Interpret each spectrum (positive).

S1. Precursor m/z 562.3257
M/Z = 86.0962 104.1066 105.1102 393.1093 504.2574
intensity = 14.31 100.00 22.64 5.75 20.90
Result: Likely the lipid LPC 18:0 (C26H54NO7P, [M+K]+). Confidence 0.72. RT 17.3 min.
Assigned peaks: 86.0962 C5H12N+ | 104.1066 C5H14NO+

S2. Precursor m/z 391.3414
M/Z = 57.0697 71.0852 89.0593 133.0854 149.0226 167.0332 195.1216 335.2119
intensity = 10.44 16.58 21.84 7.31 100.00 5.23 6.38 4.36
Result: Ion formula probably C22H47O5+. RT 17.3 min.

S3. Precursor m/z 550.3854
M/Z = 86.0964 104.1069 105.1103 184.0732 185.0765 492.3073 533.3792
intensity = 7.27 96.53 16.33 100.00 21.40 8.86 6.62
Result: A weak lead: LPC 20:1, C28H56NO7P, [M+H]+. Confidence 0.57. RT 17.3 min.
Assigned peaks: 86.0964 C5H12N+ | 104.1069 C5H14NO+ | 184.0732 C5H15NO4P+ | 492.3073 C24H47NO7P+

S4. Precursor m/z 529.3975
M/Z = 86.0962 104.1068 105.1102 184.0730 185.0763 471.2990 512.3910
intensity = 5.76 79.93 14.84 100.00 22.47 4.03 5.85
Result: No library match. Formula candidates: C25H58N2O7P+ (score 0.24, explains 71%). Fragments with one fitting formula: 104.1068 C5H14NO+, 86.0962 C5H12N+. Commonly read as 104.1068 (choline), though other structures fit. RT 17.3 min.

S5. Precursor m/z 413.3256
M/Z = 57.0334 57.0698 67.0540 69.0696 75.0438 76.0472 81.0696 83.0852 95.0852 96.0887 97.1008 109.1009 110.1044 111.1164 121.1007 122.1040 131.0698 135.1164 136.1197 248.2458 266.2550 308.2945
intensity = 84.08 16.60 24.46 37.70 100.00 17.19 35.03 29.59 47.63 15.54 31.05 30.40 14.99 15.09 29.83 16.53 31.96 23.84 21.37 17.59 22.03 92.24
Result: Ion formula C24H45O5+; adduct and structure open. Confidence 0.98. RT 17.3 min.
Assigned peaks: 57.0334 C3H5O+ | 57.0698 C4H9+ | 67.0540 C5H7+ | 69.0696 C5H9+ | 75.0438 C3H7O2+ | 81.0696 C6H9+ | 83.0852 C6H11+ | 95.0852 C7H11+ | 97.1008 C7H13+ | 109.1009 C8H13+ | 111.1164 C8H15+ | 121.1007 C9H13+ | 131.0698 C6H11O3+ | 135.1164 C10H15+

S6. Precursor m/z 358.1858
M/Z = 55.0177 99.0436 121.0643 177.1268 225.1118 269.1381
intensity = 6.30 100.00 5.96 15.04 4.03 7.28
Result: Likely formula C17H24O7 ([M+NH4]+, ion C17H28NO7+). Confidence 0.88. RT 17.3 min.
Assigned peaks: 55.0177 C3H3O+ | 99.0436 C5H7O2+ | 121.0643 C8H9O+ | 177.1268 C12H17O+ | 225.1118 C12H17O4+ | 269.1381 C14H21O5+

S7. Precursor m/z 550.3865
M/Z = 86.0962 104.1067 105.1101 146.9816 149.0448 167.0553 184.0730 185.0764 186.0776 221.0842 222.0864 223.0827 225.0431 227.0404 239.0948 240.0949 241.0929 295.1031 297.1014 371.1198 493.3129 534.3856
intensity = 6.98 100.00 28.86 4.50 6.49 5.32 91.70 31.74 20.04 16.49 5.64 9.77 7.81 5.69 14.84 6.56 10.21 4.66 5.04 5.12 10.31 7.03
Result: A weak lead: LPC 20:1, C28H56NO7P, [M+H]+. Confidence 0.55. RT 17.3 min.
Assigned peaks: 86.0962 C5H12N+ | 104.1067 C5H14NO+ | 184.0730 C5H15NO4P+

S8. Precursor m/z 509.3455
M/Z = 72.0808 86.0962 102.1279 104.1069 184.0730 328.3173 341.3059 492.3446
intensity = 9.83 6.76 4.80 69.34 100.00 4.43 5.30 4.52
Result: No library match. No confident formula. Fragments with one fitting formula: 104.1069 C5H14NO+, 86.0962 C5H12N+, 72.0808 C4H10N+. Commonly read as 104.1069 (choline), though other structures fit. RT 17.4 min.

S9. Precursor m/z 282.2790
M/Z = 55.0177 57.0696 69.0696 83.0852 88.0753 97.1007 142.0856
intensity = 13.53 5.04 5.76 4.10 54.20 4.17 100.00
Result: Ion formula probably C18H36NO+. A better scan would help confirm this. Some main peaks are unassigned, so the spectrum may be mixed. RT 17.4 min.

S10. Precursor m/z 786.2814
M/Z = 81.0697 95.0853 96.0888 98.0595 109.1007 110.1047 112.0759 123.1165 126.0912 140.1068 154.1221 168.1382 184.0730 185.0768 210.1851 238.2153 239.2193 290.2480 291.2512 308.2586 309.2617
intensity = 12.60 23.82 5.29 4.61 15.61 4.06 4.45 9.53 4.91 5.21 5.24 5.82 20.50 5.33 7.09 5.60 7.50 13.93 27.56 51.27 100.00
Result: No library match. No confident formula. Fragments with one fitting formula: 168.1382 C10H18NO+, 154.1221 C9H16NO+, 140.1068 C8H14NO+, 123.1165 C9H15+, 109.1007 C8H13+, 95.0853 C7H11+, 81.0697 C6H9+. RT 17.4 min.

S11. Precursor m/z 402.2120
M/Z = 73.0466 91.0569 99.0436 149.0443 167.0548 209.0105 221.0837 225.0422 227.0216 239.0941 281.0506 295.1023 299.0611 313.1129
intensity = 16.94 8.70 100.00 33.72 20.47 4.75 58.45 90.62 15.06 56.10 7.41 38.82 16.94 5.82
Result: Likely siloxane background ion. Confidence 0.95. RT 17.4 min.

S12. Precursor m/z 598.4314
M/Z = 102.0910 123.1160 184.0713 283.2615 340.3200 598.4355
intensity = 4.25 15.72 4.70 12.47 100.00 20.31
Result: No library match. Formula candidates: C33H60NO8+ (score 0.82, explains 84%). Assuming C33H60NO8+: fragment formulas: 340.3200 C21H42NO2+, 283.2615 C18H35O2+, 123.1160 C9H15+, 102.0910 C5H12NO+. RT 17.4 min.

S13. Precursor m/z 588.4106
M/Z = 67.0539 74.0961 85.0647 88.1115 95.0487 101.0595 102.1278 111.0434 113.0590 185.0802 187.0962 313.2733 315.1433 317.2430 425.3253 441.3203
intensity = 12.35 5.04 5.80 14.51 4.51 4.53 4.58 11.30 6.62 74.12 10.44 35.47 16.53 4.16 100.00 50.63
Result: Ion formula probably C31H58NO9+. Another ion of the same compound would help confirm this. Confidence 0.81. RT 17.4 min.
Assigned peaks: 67.0539 C5H7+ | 85.0647 C5H9O+ | 95.0487 C6H7O+ | 101.0595 C5H9O2+ | 111.0434 C6H7O2+ | 113.0590 C6H9O2+ | 185.0802 C9H13O4+ | 187.0962 C9H15O4+ | 313.2733 C19H37O3+ | 315.1433 C15H23O7+ | 425.3253 C25H45O5+ | 441.3203 C25H45O6+

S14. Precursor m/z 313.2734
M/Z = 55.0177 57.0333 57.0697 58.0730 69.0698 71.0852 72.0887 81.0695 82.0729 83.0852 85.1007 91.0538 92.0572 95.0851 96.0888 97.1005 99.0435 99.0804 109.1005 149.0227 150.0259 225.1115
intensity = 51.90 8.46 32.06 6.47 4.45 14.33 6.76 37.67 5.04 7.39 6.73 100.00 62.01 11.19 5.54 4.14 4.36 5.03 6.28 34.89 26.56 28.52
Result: Ion formula C19H37O3+; adduct and structure open. A better scan would help confirm this. Confidence 0.98. RT 17.4 min.
Assigned peaks: 55.0177 C3H3O+ | 57.0333 C3H5O+ | 57.0697 C4H9+ | 69.0698 C5H9+ | 71.0852 C5H11+ | 81.0695 C6H9+ | 83.0852 C6H11+ | 85.1007 C6H13+ | 91.0538 C7H7+ | 95.0851 C7H11+ | 97.1005 C7H13+ | 99.0435 C5H7O2+ | 99.0804 C6H11O+ | 109.1005 C8H13+

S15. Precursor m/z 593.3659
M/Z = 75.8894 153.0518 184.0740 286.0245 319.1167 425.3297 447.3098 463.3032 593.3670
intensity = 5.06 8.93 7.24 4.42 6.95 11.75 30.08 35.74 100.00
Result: Ion formula probably C31H54NaO9+. Confidence 0.82. RT 17.4 min.
Assigned peaks: 153.0518 C6H10NaO3+ | 319.1167 C17H19O6+ | 447.3098 C27H43O5+ | 593.3670 precursor

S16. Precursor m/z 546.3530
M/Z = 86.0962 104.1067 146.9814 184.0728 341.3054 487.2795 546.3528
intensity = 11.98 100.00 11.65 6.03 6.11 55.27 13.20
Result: Likely formula C26H54NO7P ([M+Na]+, ion C26H54NNaO7P+). Likely class: Glycerophospholipids. Confidence 0.97. RT 17.4 min.
Assigned peaks: 86.0962 C5H12N+ | 104.1067 C5H14NO+ | 146.9814 C2H5NaO4P+ | 487.2795 C23H45NaO7P+ | 546.3528 precursor

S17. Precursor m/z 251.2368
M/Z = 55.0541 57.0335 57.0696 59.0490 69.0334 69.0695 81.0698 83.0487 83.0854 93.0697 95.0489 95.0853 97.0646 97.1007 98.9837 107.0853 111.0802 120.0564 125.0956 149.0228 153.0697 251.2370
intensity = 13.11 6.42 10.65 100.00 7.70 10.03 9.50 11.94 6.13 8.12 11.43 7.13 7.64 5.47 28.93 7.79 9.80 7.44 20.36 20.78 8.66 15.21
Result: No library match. Formula candidates: C17H31O+ (score 0.66, explains 82%). Assuming C17H31O+: fragment formulas: 125.0956 C8H13O+, 111.0802 C7H11O+, 107.0853 C8H11+, 97.1007 C7H13+, 97.0646 C6H9O+, 95.0853 C7H11+, 95.0489 C6H7O+, 93.0697 C7H9+, 83.0854 C6H11+, 83.0487 C5H7O+, 81.0698 C6H9+, 69.0695 C5H9+, 69.0334 C4H5O+, 59.0490 C3H7O+, 57.0696 C4H9+, 57.0335 C3H5O+, 55.0541 C4H7+. RT 17.4 min.

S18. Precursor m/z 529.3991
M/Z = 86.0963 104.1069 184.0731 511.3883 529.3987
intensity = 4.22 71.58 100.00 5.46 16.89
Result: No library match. Formula candidates: C32H53N2O4+ (score 0.71, explains 91%). Assuming C32H53N2O4+: fragments: 511.3883 C32H51N2O3+, 104.1069 C5H14NO+, 86.0963 C5H12N+. RT 17.5 min.

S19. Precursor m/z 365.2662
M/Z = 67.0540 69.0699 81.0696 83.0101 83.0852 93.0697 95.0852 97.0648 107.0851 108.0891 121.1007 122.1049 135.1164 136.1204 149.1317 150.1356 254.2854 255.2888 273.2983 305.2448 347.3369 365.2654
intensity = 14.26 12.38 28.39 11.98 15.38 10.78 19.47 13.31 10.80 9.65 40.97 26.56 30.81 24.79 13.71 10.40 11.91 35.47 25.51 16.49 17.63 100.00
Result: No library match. No confident formula. Mass differences fit C2H4O2 to 305.2448. Fragments with one fitting formula: 149.1317 C11H17+, 135.1164 C10H15+, 121.1007 C9H13+, 107.0851 C8H11+, 97.0648 C6H9O+, 95.0852 C7H11+, 93.0697 C7H9+, 83.0852 C6H11+, 81.0696 C6H9+, 69.0699 C5H9+, 67.0540 C5H7+. RT 17.5 min.

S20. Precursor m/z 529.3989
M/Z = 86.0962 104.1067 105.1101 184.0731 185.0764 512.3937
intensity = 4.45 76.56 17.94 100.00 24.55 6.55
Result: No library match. Formula candidates: C25H58N2O7P+ (score 0.08, explains 84%). Fragments with one fitting formula: 104.1067 C5H14NO+. Commonly read as 104.1067 (choline), though other structures fit. RT 17.5 min.

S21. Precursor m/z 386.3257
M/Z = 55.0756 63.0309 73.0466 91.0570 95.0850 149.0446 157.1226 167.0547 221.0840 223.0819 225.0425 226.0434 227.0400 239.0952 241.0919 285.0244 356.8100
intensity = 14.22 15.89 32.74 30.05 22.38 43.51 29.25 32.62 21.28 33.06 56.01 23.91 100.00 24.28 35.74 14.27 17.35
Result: Likely siloxane background ion. Confidence 0.95. RT 17.5 min.

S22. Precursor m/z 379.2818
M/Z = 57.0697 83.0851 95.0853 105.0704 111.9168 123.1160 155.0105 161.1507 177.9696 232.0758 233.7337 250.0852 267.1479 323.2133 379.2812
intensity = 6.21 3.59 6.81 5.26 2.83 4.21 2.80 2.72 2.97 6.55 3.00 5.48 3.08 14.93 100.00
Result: Ion formula C21H40NaO4+; adduct and structure open. Another ion of the same compound would help confirm this. RT 17.5 min.

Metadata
Sample origin: Homo sapiens
Acquired on: Orbitrap Eclipse
Material: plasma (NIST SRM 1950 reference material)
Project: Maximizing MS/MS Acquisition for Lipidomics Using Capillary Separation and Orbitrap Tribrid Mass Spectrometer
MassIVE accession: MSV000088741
